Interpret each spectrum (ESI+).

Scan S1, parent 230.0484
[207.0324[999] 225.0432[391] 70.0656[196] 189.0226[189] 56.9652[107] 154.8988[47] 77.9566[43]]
Reads as siloxane background ion. Retention 220 s.

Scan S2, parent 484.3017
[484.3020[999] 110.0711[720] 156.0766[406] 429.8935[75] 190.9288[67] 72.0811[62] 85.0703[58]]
Ion C24H42N3O7+, likely [M+H]+ of C24H41N3O7; structure open. A better scan would help confirm this. Retention 220 s.
Peak assignments: m/z 72.0811 C4H10N+ | m/z 110.0711 C5H8N3+ | m/z 156.0766 C6H10N3O2+ | m/z 484.3020 precursor

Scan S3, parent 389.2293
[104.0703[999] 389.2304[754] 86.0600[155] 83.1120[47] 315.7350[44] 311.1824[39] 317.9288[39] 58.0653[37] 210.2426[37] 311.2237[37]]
Best ion formula, uncertain: C21H34NaO5+. A better scan would help confirm this. Some main peaks are unassigned, so the spectrum may be mixed. Retention 221 s.

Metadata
Species: Rattus norvegicus
Instrument: Q Exactive
Preparation in this study: Cecum content extracted in 50% methanol, diluted 10x, 5 uL injected; C18 reverse-phase UHPLC on Thermo Q Exactive, positive mode LC-MS/MS.
Setting: site MI
Material: cecum
Extract: 50% MeOH
Method: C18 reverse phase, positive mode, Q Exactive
Study: CMI - SEED - Cecum Metabolomics
Keywords: rat, cecum, SEED, CMI
